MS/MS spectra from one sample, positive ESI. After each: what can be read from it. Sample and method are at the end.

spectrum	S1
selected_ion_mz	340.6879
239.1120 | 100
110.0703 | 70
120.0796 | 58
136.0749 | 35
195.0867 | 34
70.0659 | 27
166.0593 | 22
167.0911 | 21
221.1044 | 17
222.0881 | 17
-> By mass alone: 136.0749 C8H10NO+, 110.0703 C5H8N3+. Often a marker: 136.0749 (tyrosine immonium), 110.0703 (histidine immonium); isomers are possible. Formula: undetermined. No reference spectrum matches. It comes off at 164 s.

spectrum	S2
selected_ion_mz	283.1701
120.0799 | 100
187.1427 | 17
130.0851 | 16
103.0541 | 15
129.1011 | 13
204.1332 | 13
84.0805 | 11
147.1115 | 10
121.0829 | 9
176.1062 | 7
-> By mass alone: 103.0541 C8H7+. Formula: undetermined. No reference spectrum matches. It comes off at 165 s.

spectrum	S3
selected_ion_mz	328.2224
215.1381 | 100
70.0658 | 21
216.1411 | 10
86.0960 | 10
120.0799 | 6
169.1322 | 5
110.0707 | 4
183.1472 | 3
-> Tentatively Ile-Pro-Val, CCC(C)C(N)C(=O)N1CCCC1C(=O)NC(C(=O)O)C(C)C or a related isomer (C16H29N3O4, [M+H]+). It comes off at 167 s.
Peaks: 215.1381 = C10H19N2O3+; 169.1322 = C9H17N2O+; 110.0707 = C5H8N3+; 86.0960 = C5H12N+
Candidates for C16H29N3O4 [M+H]+, with the chance of each: Leu-Pro-Val, CC(C)CC(N)C(=O)N1CCCC1C(=O)NC(C(=O)O)C(C)C, p=0.27; Ile-Pro-Val, CCC(C)C(N)C(=O)N1CCCC1C(=O)NC(C(=O)O)C(C)C, p=0.23; something else, p=0.50

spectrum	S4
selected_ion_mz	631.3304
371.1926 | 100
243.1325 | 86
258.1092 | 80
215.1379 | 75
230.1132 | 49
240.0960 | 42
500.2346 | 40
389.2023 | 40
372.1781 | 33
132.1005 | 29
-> Formula: undetermined. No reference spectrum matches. It comes off at 167 s.

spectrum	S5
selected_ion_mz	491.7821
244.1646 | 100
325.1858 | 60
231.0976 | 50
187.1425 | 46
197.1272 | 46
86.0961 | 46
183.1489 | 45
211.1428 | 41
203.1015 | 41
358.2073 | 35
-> By mass alone: 86.0961 C5H12N+. Often a marker: 86.0961 (leucine or isoleucine immonium); isomers are possible. Formula: undetermined. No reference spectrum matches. It comes off at 169 s.

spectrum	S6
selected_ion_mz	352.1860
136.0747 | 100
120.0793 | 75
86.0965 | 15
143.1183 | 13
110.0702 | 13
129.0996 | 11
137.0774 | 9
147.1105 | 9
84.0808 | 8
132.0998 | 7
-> Likely formula C17H25N3O5 ([M+H]+, ion C17H26N3O5+). It comes off at 169 s.
Peaks: 136.0747 = C8H10NO+; 110.0702 = C5H8N3+; 86.0965 = C5H12N+; 84.0808 = C5H10N+

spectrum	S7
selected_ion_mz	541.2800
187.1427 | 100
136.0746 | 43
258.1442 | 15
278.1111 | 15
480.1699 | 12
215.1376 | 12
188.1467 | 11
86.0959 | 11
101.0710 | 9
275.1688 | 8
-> By mass alone: 101.0710 C4H9N2O+, 86.0959 C5H12N+. Formula: undetermined. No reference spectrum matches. It comes off at 170 s.

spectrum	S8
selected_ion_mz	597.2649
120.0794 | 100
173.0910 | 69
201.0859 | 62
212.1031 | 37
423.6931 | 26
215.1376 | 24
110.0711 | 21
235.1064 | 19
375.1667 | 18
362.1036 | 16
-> By mass alone: 173.0910 C7H13N2O3+. Candidate ion formulas, none certain: C28H41N2O12+, score 0.11. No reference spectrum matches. It comes off at 171 s.

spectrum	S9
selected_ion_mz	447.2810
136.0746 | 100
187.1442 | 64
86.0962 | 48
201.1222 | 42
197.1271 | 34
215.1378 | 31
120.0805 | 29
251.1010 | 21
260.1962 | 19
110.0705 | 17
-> Likely formula C20H38N4O7 ([M+H]+, ion C20H39N4O7+). It comes off at 171 s.
Peaks: 215.1378 = C10H19N2O3+; 201.1222 = C9H17N2O3+; 197.1271 = C10H17N2O2+; 136.0746 = C8H10NO+; 110.0705 = C5H8N3+; 86.0962 = C5H12N+

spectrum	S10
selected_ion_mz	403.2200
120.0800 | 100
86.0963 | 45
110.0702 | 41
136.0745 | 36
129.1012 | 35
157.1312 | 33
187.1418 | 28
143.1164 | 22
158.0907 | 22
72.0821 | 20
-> By mass alone: 158.0907 C6H12N3O2+, 110.0702 C5H8N3+, 86.0963 C5H12N+. Often a marker: 110.0702 (histidine immonium), 86.0963 (leucine or isoleucine immonium); isomers are possible. Formula: undetermined. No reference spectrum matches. It comes off at 172 s.

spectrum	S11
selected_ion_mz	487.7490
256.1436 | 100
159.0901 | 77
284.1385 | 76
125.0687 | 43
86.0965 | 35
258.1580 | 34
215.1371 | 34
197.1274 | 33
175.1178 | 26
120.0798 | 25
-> By mass alone: 159.0901 C10H11N2+, 86.0965 C5H12N+. Often a marker: 159.0901 (tryptophan immonium), 86.0965 (leucine or isoleucine immonium); isomers are possible. Formula: undetermined. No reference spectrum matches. It comes off at 172 s.

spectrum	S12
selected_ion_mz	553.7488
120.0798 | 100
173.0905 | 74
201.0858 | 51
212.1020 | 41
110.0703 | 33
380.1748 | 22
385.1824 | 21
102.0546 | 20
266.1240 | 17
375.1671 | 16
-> By mass alone: 173.0905 C7H13N2O3+, 110.0703 C5H8N3+, 102.0546 C4H8NO2+. Often a marker: 110.0703 (histidine immonium); isomers are possible. Formula: undetermined. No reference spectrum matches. It comes off at 173 s.

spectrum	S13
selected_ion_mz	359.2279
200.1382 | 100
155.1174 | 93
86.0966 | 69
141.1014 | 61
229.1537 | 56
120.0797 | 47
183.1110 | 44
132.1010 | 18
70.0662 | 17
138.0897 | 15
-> Tentatively Asn-Ile-Leu, CCC(C)C(NC(=O)C(N)CC(N)=O)C(=O)NC(CC(C)C)C(=O)O or a related isomer (C16H30N4O5, [M+H]+). Class: Polypeptides. It comes off at 174 s.
Peaks: 229.1537 = C11H21N2O3+; 200.1382 = C9H18N3O2+; 183.1110 = C9H15N2O2+; 155.1174 = C8H15N2O+; 141.1014 = C7H13N2O+; 138.0897 = C8H12NO+; 132.1010 = C6H14NO2+; 86.0966 = C5H12N+

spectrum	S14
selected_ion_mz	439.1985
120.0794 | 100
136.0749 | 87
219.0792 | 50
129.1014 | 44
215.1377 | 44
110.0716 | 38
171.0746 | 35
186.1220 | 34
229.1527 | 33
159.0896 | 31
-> By mass alone: 171.0746 C7H11N2O3+, 136.0749 C8H10NO+, 129.1014 C6H13N2O+. Often a marker: 136.0749 (tyrosine immonium); isomers are possible. Formula: undetermined. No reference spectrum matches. It comes off at 174 s.

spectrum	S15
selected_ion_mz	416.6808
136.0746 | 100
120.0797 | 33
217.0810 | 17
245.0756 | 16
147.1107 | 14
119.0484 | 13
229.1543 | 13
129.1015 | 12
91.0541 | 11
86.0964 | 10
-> By mass alone: 129.1015 C6H13N2O+, 91.0541 C7H7+, 86.0964 C5H12N+. Formula: undetermined. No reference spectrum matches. It comes off at 175 s.

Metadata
Source: Mus musculus
Instrument: impact
Run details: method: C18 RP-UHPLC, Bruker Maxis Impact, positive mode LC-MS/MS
